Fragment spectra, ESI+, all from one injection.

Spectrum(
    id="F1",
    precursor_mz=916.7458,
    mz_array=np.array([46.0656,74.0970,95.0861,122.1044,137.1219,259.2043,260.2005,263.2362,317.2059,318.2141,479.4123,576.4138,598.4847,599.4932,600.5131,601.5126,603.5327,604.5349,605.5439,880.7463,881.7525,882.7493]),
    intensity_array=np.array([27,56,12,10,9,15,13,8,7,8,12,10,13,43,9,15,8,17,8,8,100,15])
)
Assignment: By mass alone: 95.0861 C7H11+, 74.0970 C4H12N+, 46.0656 C2H8N+.

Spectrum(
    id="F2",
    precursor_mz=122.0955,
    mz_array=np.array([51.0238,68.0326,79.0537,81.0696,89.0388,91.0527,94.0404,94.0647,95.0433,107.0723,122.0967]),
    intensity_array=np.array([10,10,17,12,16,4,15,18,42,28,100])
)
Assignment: C8H12N+; most likely C8H11N as [M+H]+. No structure assigned.
Ranked candidates for C8H11N [M+H]+: 2,4,6-Trimethylpyridine, Cc1cc(C)nc(C)c1 (0.50); 2,3,6-trimethylpyridine, Cc1ccc(C)c(C)n1 (0.08); something else (0.42)
Peak formulas, by exact mass: 122.0967: precursor; 107.0723: C7H9N+•; 94.0647: C6H8N+; 81.0696: C6H9+; 79.0537: C6H7+; 51.0238: C4H3+

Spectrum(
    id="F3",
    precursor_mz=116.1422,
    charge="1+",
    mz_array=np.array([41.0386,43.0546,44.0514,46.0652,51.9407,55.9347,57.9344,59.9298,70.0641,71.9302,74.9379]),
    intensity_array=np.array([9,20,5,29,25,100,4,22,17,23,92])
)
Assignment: By mass alone: 46.0652 C2H8N+, 43.0546 C3H7+.

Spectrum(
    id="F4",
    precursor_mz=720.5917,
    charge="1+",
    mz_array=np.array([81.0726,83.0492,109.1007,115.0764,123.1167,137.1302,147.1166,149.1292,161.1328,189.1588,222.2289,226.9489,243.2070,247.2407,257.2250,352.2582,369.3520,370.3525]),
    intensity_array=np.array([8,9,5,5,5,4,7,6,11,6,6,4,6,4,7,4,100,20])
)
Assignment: Tentative composition C47H78NO4+.
Ranked candidates for C47H74O4 [M+NH4]+: CCCCCC(O)C=CC1C(=O)C=CC1CC=CCCCC(=O)OC1CCC2(C)C(=CCC3C2CCC2(C)C(C(C)CCCC(C)C)CCC32)C1 (0.20); something else (0.80)
Peak formulas, by exact mass: 369.3520: C27H45+; 257.2250: C19H29+; 247.2407: C18H31+; 161.1328: C12H17+; 147.1166: C11H15+; 123.1167: C9H15+; 115.0764: C6H11O2+; 109.1007: C8H13+; 83.0492: C5H7O+

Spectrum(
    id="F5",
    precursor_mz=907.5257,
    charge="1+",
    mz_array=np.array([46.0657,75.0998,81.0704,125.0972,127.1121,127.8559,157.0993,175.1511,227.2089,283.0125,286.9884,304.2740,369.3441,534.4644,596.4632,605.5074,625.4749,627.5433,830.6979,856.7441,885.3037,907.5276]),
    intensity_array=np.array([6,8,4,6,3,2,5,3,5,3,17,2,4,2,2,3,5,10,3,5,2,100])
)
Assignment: By mass alone: 81.0704 C6H9+, 46.0657 C2H8N+.

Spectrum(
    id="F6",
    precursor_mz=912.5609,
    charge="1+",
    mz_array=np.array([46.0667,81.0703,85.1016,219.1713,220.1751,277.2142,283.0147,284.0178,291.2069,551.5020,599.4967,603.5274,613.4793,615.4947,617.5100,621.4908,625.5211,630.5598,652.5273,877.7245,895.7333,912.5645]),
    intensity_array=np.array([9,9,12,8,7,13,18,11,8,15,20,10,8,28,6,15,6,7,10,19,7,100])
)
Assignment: By mass alone: 85.1016 C6H13+, 81.0703 C6H9+.

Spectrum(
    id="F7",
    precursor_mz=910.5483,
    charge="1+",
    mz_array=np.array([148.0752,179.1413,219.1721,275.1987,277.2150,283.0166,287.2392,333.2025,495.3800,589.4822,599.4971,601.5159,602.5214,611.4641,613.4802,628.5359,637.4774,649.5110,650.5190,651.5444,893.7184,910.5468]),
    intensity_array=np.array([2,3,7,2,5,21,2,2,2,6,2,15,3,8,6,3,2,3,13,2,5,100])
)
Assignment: No annotation.

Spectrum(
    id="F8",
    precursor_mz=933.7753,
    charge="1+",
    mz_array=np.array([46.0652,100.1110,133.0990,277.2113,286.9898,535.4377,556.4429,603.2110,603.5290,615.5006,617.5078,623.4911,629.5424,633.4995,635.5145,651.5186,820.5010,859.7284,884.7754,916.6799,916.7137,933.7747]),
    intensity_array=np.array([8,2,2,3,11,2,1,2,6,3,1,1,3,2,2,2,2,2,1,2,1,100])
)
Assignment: By mass alone: 100.1110 C6H14N+, 46.0652 C2H8N+.

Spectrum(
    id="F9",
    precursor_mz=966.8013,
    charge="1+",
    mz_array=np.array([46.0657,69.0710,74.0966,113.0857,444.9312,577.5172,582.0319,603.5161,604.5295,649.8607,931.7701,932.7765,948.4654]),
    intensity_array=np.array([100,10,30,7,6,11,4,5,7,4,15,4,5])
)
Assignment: By mass alone: 74.0966 C4H12N+, 69.0710 C5H9+, 46.0657 C2H8N+.

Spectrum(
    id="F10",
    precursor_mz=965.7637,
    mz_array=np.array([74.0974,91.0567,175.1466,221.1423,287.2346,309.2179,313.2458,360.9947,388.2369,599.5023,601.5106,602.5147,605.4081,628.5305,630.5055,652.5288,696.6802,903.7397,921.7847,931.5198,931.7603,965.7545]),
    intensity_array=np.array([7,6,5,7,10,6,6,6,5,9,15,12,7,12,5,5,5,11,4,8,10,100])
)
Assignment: By mass alone: 74.0974 C4H12N+.

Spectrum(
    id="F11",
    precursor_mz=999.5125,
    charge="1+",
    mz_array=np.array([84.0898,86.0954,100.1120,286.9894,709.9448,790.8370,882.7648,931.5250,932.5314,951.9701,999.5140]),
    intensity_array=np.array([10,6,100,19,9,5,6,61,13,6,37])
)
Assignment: By mass alone: 100.1120 C6H14N+, 86.0954 C5H12N+.

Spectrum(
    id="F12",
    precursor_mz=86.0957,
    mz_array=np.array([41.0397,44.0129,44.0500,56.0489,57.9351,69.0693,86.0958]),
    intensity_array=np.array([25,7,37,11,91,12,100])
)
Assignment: C5H12N+; most likely C5H11N as [M+H]+. No structure assigned.

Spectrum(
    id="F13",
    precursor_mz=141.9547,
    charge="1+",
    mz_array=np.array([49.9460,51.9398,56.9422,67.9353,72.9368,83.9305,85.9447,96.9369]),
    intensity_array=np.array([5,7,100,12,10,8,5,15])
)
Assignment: Reads as inorganic or metal-containing ion.

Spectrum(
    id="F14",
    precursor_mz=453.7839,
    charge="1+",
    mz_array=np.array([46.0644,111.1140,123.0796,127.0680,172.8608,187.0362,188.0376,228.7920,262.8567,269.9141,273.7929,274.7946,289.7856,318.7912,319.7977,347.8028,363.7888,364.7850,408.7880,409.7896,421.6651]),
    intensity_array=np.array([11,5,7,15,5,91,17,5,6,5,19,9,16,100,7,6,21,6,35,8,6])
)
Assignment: Reads as inorganic or metal-containing ion.

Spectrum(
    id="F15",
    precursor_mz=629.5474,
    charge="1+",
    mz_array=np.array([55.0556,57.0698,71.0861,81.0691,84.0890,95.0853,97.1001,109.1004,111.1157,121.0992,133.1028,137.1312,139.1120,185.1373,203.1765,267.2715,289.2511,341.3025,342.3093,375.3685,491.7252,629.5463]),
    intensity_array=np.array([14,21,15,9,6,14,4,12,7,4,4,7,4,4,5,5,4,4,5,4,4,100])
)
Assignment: By mass alone: 111.1157 C8H15+, 97.1001 C7H13+, 95.0853 C7H11+, 71.0861 C5H11+, 57.0698 C4H9+.

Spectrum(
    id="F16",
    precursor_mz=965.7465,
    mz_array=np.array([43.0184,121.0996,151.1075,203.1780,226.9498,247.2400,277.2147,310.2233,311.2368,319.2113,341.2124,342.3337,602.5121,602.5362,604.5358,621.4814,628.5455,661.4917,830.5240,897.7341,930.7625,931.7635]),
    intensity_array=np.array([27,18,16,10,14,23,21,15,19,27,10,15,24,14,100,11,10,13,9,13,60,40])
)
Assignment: By mass alone: 43.0184 C2H3O+.

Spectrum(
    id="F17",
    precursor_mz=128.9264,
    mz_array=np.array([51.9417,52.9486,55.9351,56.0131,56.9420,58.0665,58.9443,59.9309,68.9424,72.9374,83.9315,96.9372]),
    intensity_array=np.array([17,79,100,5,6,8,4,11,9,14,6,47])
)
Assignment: Reads as inorganic or metal-containing ion.

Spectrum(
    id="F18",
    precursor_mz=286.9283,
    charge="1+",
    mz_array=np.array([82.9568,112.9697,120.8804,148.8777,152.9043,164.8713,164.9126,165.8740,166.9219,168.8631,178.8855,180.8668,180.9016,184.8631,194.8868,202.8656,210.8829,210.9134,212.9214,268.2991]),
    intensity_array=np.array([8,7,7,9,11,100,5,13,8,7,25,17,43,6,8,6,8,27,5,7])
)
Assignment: Reads as inorganic or metal-containing ion.

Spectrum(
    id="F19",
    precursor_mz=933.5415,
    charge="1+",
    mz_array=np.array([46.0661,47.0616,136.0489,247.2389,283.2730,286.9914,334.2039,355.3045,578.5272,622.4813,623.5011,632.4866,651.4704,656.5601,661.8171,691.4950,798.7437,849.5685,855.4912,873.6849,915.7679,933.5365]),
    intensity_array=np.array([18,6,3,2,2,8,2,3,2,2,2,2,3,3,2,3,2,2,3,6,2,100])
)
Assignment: Mass differences fit C6H6 to 855.4912. By mass alone: 46.0661 C2H8N+.

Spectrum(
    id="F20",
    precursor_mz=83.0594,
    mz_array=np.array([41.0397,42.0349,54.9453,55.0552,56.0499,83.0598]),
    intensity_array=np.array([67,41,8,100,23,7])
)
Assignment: Ion formula C4H7N2+; adduct and structure open.
Peak formulas, by exact mass: 83.0598: precursor; 56.0499: C3H6N+; 42.0349: C2H4N+; 41.0397: C3H5+

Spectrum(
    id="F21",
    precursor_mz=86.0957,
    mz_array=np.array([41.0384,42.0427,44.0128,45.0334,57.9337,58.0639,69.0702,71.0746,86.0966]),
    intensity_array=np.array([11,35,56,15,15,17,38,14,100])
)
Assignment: Tentative composition C5H12N+. A better scan would help confirm this.

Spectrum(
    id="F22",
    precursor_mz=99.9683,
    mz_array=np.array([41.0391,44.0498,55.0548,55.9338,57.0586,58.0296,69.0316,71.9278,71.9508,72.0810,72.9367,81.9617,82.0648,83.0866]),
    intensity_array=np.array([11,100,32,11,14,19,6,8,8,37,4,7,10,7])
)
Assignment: Unknown.

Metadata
Source: Homo sapiens
MS platform: 6545 Q-TOF LC/MS
Study: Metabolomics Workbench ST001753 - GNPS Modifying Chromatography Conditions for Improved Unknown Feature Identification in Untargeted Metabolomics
